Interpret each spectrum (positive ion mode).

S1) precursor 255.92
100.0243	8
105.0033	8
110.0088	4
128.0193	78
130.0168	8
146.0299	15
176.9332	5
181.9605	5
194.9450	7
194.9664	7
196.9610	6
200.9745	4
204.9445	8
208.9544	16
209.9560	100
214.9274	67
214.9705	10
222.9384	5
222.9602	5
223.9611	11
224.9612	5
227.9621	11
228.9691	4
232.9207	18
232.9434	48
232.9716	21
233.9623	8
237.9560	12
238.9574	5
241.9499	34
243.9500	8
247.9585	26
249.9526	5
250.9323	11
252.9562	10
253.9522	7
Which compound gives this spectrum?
Likely inorganic or metal-containing ion. Retention 0.6 min.

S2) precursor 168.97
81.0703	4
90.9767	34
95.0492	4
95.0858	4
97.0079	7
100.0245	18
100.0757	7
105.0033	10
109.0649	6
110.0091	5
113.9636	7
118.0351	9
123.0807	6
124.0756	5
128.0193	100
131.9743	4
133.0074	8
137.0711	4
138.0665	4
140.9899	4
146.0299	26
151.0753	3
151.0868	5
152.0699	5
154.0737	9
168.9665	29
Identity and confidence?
No confident match or formula. Retention 0.6 min.

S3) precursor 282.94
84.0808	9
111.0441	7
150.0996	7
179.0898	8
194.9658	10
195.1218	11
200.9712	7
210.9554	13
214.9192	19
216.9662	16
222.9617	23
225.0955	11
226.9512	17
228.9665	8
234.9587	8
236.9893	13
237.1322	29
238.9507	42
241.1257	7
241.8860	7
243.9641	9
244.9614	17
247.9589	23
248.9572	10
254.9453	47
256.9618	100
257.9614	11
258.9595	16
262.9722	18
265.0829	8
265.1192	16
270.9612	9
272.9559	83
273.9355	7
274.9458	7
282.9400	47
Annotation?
Likely inorganic or metal-containing ion. Retention 1.0 min.

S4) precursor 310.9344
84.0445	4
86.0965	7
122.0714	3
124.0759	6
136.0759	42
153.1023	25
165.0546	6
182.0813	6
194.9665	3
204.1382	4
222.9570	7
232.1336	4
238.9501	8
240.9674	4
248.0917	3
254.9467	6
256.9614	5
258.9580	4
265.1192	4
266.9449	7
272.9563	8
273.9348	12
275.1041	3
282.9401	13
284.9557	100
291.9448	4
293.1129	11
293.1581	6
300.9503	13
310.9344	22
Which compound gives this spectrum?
Likely inorganic or metal-containing ion. Retention 1.7 min.

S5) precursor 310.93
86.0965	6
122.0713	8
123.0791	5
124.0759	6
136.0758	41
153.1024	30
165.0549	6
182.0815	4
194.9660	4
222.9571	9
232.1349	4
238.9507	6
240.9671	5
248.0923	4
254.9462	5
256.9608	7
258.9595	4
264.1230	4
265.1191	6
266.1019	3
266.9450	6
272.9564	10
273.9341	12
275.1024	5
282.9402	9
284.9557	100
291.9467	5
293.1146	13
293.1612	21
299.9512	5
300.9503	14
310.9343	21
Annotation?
Likely inorganic or metal-containing ion. This scan alone may not settle the call. Retention 1.8 min.

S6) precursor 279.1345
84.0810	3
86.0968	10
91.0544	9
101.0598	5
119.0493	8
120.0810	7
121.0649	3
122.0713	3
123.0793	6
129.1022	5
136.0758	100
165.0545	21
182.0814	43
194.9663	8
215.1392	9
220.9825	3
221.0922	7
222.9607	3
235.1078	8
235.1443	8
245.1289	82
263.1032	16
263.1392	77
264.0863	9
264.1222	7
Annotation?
Small ions: 136.0758 C8H10NO+, 120.0810 C8H10N+, 101.0598 C5H9O2+, 91.0544 C7H7+, 86.0968 C5H12N+. Possible markers: 136.0758 (tyrosine immonium). Retention 1.9 min.

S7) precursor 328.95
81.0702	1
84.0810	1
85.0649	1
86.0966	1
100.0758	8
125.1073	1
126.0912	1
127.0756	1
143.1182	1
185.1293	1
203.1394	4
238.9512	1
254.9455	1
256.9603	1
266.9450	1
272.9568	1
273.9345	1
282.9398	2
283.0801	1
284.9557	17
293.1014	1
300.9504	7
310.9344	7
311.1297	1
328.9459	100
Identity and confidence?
Likely inorganic or metal-containing ion. Retention 2.4 min.

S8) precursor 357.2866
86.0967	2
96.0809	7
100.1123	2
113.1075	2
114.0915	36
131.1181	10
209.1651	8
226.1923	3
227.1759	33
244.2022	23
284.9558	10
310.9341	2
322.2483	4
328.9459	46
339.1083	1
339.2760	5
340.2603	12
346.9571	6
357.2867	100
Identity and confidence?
Small ions: 131.1181 C6H15N2O+, 114.0915 C6H12NO+, 96.0809 C6H10N+. Retention 2.6 min.

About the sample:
Organism listed for the study: Pseudonitzschia
Mass spectrometer: Q-Exactive
Setting: coastal seawater site
Extract: unfiltered
Material: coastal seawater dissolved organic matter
Dataset: Pseudonitzschia Metabolomes
Keywords: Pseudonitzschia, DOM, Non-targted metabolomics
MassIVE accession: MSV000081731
